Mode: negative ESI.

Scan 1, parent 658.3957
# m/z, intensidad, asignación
622.419, 100, C32H56N5O7- loss of HCl
497.371, 17, C26H49N4O5-
228.172, 16, C11H22N3O2-
88.040, 21, C3H6NO2-
ID: Ion C32H57ClN5O7-, likely [M+Cl]- of C32H57N5O7; structure open. This scan alone may not settle the call.
